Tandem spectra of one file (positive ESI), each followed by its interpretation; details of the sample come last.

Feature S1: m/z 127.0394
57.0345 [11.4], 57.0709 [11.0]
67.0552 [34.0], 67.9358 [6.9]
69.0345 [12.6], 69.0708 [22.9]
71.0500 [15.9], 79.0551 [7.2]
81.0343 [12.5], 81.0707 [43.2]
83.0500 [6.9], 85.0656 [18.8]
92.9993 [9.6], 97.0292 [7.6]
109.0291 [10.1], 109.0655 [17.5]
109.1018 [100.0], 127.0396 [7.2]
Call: Ion formula probably C6H7O3+. Some main peaks are unassigned, so the spectrum may be mixed. Eluted at 16 s.

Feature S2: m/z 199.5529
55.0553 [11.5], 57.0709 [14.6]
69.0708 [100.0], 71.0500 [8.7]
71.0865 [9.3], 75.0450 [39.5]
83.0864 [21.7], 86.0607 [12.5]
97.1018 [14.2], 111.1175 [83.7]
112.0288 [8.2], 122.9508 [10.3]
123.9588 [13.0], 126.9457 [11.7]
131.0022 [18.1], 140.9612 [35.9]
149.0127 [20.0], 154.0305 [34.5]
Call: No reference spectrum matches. No formula scored well. Eluted at 25 s.

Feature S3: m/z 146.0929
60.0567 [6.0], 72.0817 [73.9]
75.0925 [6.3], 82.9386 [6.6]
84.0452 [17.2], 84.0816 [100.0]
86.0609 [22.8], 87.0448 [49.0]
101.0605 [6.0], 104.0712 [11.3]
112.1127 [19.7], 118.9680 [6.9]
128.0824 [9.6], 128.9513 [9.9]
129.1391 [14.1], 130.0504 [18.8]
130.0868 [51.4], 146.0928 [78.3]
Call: Ion formula probably C5H12N3O2+. This spectrum alone may not be enough to confirm it. Eluted at 27 s.

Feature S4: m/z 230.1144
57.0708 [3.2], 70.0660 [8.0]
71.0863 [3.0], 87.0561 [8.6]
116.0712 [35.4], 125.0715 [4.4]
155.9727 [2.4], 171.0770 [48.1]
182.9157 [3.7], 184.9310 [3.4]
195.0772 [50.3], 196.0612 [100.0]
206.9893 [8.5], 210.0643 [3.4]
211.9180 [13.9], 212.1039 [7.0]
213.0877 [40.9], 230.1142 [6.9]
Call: Composition C9H16N3O4+; not identified further. Class: Carboxylic acids and derivatives. Eluted at 32 s.
Assigned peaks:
- 70.0660: C4H8N+
- 87.0561: C3H7N2O+
- 116.0712: C5H10NO2+
- 125.0715: C6H9N2O+
- 171.0770: C7H11N2O3+ (C2H5NO lost)
- 195.0772: C9H11N2O3+ (H2O + NH3 lost)
- 212.1039: C9H14N3O3+ (H2O lost)
- 213.0877: C9H13N2O4+ (NH3 lost)
- 230.1142: C9H16N3O4+ precursor

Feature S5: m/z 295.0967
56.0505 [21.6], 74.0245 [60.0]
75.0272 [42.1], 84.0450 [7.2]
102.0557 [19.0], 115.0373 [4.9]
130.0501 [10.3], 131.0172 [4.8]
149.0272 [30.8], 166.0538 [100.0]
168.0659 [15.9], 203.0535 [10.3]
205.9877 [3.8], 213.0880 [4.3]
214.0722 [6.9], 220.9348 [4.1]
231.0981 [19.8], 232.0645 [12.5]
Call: [M+H]+ of C10H18N2O6S; best candidate, uncertain: gamma-Glutamyl-methionine sulfoxide, C[S+]([O-])CCC(NC(=O)CCC(N)C(=O)O)C(=O)O. Eluted at 49 s.
Chance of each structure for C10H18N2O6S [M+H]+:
- gamma-Glutamyl-methionine sulfoxide, C[S+]([O-])CCC(NC(=O)CCC(N)C(=O)O)C(=O)O (0.55)
- C[S+]([O-])CCC(NC(=O)C(N)CCC(=O)O)C(=O)O (0.04)
- something else (0.41)
Assigned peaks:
- 56.0505: C3H6N+
- 74.0245: C2H4NO2+
- 75.0272: C3H7S+
- 84.0450: C4H6NO+
- 102.0557: C4H8NO2+
- 130.0501: C5H8NO3+
- 131.0172: C5H7O2S+
- 149.0272: C5H9O3S+
- 166.0538: C5H12NO3S+
- 168.0659: C8H10NO3+
- 213.0880: C9H13N2O4+ (CH6O2S lost)
- 214.0722: C9H12NO5+ (CH7NOS lost)
- 231.0981: C9H15N2O5+ (CH4OS lost)
- 232.0645: C9H14NO4S+ (CH5NO2 lost)

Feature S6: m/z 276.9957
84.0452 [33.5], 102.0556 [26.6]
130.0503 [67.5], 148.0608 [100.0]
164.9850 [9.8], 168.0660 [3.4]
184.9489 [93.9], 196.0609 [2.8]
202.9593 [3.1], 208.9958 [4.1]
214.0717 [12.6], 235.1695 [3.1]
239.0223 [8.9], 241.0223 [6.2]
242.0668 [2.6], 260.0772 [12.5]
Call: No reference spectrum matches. No formula scored well. Eluted at 72 s.

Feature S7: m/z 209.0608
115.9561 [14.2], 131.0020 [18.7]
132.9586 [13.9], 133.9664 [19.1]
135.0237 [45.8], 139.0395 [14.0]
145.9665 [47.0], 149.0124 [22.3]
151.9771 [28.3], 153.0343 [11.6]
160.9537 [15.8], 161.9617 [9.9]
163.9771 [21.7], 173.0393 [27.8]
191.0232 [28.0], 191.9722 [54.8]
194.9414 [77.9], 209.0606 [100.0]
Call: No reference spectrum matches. No formula scored well. Mass differences fit 2 H2O to 173.0393. Eluted at 110 s.

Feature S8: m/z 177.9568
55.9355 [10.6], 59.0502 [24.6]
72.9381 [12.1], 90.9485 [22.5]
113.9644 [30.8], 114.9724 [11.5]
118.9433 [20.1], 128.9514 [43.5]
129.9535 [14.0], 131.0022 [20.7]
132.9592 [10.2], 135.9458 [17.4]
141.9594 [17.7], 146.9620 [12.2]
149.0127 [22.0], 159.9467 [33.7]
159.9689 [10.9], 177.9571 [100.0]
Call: Reads as inorganic or metal-containing ion. Eluted at 413 s.

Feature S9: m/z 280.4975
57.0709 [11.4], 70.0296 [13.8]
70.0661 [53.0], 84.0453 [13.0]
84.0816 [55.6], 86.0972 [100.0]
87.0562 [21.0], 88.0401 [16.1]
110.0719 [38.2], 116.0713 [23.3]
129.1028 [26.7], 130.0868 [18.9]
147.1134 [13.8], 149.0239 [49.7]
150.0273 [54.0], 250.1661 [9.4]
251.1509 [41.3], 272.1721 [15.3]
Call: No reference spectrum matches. No formula scored well. Low-mass fragments fit 70.0661 C4H8N+, 70.0296 C3H4NO+, 57.0709 C4H9+. Often a marker: 70.0661 (proline immonium); isomers are possible. Eluted at 429 s.

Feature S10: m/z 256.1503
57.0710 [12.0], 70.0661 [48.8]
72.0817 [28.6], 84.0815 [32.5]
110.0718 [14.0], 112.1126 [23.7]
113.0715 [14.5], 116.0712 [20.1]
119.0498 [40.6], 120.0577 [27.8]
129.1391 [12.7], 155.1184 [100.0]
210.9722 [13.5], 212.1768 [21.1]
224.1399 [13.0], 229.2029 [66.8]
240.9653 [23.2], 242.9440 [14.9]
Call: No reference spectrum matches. No formula scored well. Low-mass fragments fit 113.0715 C5H9N2O+, 112.1126 C7H14N+, 110.0718 C5H8N3+, 84.0815 C5H10N+, 72.0817 C4H10N+, 70.0661 C4H8N+, 57.0710 C4H9+. Often a marker: 84.0815 (lysine or pipecolate immonium), 70.0661 (proline immonium); isomers are possible. Eluted at 453 s.

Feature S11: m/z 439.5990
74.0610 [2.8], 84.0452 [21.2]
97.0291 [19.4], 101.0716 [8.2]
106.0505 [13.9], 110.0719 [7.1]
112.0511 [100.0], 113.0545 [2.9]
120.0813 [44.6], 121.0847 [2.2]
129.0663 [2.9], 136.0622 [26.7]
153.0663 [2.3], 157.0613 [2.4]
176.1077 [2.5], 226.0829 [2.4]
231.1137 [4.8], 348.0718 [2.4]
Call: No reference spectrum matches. No formula scored well. Low-mass fragments fit 120.0813 C8H10N+, 112.0511 C4H6N3O+, 110.0719 C5H8N3+, 106.0505 C3H8NO3+, 101.0716 C4H9N2O+, 97.0291 C5H5O2+, 84.0452 C4H6NO+. Often a marker: 120.0813 (phenylalanine immonium), 84.0452 (glutamate or glutamine fragment); isomers are possible. Eluted at 455 s.

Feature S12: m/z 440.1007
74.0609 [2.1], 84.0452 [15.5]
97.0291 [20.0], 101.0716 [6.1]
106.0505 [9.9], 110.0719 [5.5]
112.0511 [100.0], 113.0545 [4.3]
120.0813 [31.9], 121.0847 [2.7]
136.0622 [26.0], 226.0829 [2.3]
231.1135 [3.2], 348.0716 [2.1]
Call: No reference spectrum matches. No formula scored well. Low-mass fragments fit 120.0813 C8H10N+, 112.0511 C4H6N3O+, 110.0719 C5H8N3+, 106.0505 C3H8NO3+, 101.0716 C4H9N2O+, 97.0291 C5H5O2+, 84.0452 C4H6NO+. Often a marker: 120.0813 (phenylalanine immonium), 84.0452 (glutamate or glutamine fragment); isomers are possible. Eluted at 455 s.

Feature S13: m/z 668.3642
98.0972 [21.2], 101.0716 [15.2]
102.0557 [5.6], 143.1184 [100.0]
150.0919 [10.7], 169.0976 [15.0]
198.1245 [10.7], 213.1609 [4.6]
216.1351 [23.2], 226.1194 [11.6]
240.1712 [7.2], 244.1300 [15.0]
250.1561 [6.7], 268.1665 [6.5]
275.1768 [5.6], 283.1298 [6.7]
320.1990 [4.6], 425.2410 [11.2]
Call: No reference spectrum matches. No formula scored well. Low-mass fragments fit 102.0557 C4H8NO2+, 101.0716 C4H9N2O+, 98.0972 C6H12N+. Eluted at 461 s.

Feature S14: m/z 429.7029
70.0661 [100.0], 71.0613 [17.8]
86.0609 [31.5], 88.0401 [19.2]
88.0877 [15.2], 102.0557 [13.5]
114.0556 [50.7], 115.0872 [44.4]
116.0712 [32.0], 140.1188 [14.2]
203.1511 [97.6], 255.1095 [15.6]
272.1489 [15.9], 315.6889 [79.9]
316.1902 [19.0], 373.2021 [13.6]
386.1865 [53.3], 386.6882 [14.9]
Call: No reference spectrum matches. No formula scored well. Low-mass fragments fit 140.1188 C7H14N3+, 116.0712 C5H10NO2+, 115.0872 C5H11N2O+, 114.0556 C5H8NO2+, 102.0557 C4H8NO2+, 88.0877 C3H10N3+, 88.0401 C3H6NO2+, 86.0609 C4H8NO+, 71.0613 C3H7N2+, 70.0661 C4H8N+. Often a marker: 70.0661 (proline immonium); isomers are possible. Eluted at 463 s.

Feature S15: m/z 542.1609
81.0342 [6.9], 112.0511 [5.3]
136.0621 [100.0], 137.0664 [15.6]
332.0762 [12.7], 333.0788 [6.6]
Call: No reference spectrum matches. No formula scored well. Low-mass fragments fit 112.0511 C4H6N3O+, 81.0342 C5H5O+. Eluted at 468 s.

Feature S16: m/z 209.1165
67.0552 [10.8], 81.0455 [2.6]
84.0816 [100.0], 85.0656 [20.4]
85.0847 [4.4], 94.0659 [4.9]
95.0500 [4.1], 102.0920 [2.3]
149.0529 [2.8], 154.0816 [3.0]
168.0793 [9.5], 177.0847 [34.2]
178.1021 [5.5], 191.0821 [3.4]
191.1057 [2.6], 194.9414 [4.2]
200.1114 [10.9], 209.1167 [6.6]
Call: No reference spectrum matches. No formula scored well. Low-mass fragments fit 85.0656 C5H9O+, 84.0816 C5H10N+, 67.0552 C5H7+. Often a marker: 84.0816 (lysine or pipecolate immonium); isomers are possible. Eluted at 468 s.

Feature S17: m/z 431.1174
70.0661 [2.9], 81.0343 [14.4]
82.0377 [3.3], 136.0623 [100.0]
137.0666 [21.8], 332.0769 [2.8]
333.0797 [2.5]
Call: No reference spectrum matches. No formula scored well. Low-mass fragments fit 81.0343 C5H5O+. Eluted at 469 s.

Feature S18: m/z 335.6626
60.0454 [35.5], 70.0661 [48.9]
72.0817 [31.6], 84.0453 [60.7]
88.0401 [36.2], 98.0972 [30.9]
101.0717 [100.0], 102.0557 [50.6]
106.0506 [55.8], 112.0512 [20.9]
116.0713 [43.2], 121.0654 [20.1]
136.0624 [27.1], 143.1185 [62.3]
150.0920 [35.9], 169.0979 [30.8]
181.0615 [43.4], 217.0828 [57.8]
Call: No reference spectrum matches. No formula scored well. Low-mass fragments fit 121.0654 C8H9O+, 116.0713 C5H10NO2+, 112.0512 C4H6N3O+, 106.0506 C3H8NO3+, 102.0557 C4H8NO2+, 101.0717 C4H9N2O+, 98.0972 C6H12N+, 88.0401 C3H6NO2+, 84.0453 C4H6NO+, 72.0817 C4H10N+, 70.0661 C4H8N+, 60.0454 C2H6NO+. Often a marker: 84.0453 (glutamate or glutamine fragment), 70.0661 (proline immonium); isomers are possible. Eluted at 469 s.

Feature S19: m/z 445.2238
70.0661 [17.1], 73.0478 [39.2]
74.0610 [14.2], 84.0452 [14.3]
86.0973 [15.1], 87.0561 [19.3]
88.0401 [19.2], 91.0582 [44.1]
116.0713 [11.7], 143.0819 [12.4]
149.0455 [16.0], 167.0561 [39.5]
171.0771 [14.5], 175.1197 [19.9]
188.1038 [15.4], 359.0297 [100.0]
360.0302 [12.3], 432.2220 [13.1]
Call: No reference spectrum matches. No formula scored well. Low-mass fragments fit 171.0771 C7H11N2O3+, 149.0455 C5H9O5+, 143.0819 C6H11N2O2+, 116.0713 C5H10NO2+, 88.0401 C3H6NO2+, 87.0561 C3H7N2O+, 86.0973 C5H12N+, 84.0452 C4H6NO+, 74.0610 C3H8NO+, 70.0661 C4H8N+. Often a marker: 86.0973 (leucine or isoleucine immonium), 70.0661 (proline immonium); isomers are possible. Eluted at 469 s.

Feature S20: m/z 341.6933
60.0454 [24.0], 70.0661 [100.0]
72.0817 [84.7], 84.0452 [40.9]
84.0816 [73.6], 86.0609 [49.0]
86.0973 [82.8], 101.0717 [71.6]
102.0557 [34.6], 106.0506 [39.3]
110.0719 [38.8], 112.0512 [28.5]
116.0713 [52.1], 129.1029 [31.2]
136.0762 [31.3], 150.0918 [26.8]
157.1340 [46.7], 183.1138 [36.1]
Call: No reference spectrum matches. No formula scored well. Low-mass fragments fit 129.1029 C6H13N2O+, 116.0713 C5H10NO2+, 112.0512 C4H6N3O+, 110.0719 C5H8N3+, 106.0506 C3H8NO3+, 102.0557 C4H8NO2+, 101.0717 C4H9N2O+, 86.0973 C5H12N+, 86.0609 C4H8NO+, 84.0816 C5H10N+, 84.0452 C4H6NO+, 72.0817 C4H10N+, 70.0661 C4H8N+, 60.0454 C2H6NO+. Often a marker: 110.0719 (histidine immonium), 86.0973 (leucine or isoleucine immonium), 84.0816 (lysine or pipecolate immonium); isomers are possible. Eluted at 470 s.

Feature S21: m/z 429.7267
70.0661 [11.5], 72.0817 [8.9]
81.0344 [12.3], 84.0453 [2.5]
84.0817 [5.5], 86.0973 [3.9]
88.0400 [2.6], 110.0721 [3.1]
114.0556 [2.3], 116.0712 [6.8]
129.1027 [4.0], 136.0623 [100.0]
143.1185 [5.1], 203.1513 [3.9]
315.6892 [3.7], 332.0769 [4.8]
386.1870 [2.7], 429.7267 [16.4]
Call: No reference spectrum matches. No formula scored well. Low-mass fragments fit 116.0712 C5H10NO2+, 84.0817 C5H10N+, 81.0344 C5H5O+, 72.0817 C4H10N+, 70.0661 C4H8N+. Eluted at 474 s.

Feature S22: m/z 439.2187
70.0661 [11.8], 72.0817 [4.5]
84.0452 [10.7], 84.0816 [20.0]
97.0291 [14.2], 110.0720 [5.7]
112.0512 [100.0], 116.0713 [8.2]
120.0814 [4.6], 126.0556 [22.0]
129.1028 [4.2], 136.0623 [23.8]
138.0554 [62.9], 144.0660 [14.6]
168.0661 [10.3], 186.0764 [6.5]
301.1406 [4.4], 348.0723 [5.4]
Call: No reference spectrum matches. No formula scored well. Low-mass fragments fit 144.0660 C6H10NO3+, 126.0556 C6H8NO2+, 116.0713 C5H10NO2+, 112.0512 C4H6N3O+, 110.0720 C5H8N3+, 97.0291 C5H5O2+, 84.0816 C5H10N+, 84.0452 C4H6NO+, 70.0661 C4H8N+. Often a marker: 84.0816 (lysine or pipecolate immonium); isomers are possible. Eluted at 475 s.

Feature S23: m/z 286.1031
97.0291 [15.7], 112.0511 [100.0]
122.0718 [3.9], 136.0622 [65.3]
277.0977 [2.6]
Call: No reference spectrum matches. No formula scored well. Low-mass fragments fit 112.0511 C4H6N3O+, 97.0291 C5H5O2+. Eluted at 477 s.

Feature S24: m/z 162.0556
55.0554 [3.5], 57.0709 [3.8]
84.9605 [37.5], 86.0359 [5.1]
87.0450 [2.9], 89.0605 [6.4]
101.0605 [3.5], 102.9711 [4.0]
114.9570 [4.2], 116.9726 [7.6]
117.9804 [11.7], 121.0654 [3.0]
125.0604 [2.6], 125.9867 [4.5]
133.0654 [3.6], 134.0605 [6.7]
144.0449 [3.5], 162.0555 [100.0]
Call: Ion C9H8NO2+, likely [M+H]+ of C9H7NO2; structure open. Eluted at 484 s.

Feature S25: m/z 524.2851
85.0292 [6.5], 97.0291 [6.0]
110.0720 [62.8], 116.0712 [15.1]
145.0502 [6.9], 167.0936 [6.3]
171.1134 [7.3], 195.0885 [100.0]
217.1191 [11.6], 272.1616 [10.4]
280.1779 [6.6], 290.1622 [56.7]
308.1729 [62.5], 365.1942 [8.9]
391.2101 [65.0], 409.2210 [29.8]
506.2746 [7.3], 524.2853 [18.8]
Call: Ion formula probably C23H38N7O7+. Eluted at 486 s.
Chance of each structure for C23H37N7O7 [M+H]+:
- CCC(C)C(NC(=O)C(Cc1cnc[nH]1)NC(=O)CN)C(=O)NC(C(=O)N1CCCC1C(=O)O)C(C)O (in silico) (0.05)
- CC(C)CC(NC(=O)C(Cc1cnc[nH]1)NC(=O)CN)C(=O)NC(C(=O)N1CCCC1C(=O)O)C(C)O (in silico) (0.04)
- CCC(C)C(N)C(=O)NCC(=O)NC(Cc1cnc[nH]1)C(=O)NC(C(=O)N1CCCC1C(=O)O)C(C)O (in silico) (0.03)
- something else (0.88)
Assigned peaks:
- 85.0292: C4H5O2+
- 97.0291: C5H5O2+
- 110.0720: C5H8N3+
- 116.0712: C5H10NO2+
- 145.0502: C6H9O4+
- 167.0936: C7H11N4O+
- 171.1134: C8H15N2O2+
- 195.0885: C8H11N4O2+
- 217.1191: C9H17N2O4+
- 272.1616: C12H22N3O4+
- 365.1942: C16H25N6O4+
- 391.2101: C18H27N6O4+
- 409.2210: C18H29N6O5+
- 506.2746: C23H36N7O6+ (H2O lost)
- 524.2853: C23H38N7O7+ precursor

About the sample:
Sample origin: Mus musculus
Instrument: Q-Exactive
Preparation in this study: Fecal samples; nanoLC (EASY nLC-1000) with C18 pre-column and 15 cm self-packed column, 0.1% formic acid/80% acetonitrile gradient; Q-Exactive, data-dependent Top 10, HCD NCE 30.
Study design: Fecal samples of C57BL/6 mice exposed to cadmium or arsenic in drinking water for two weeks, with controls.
Method: nanoLC Q-Exactive positive DDA
Time: 2 weeks exposure
Strain: C57BL/6
Medium: drinking water
Material: feces
Dataset: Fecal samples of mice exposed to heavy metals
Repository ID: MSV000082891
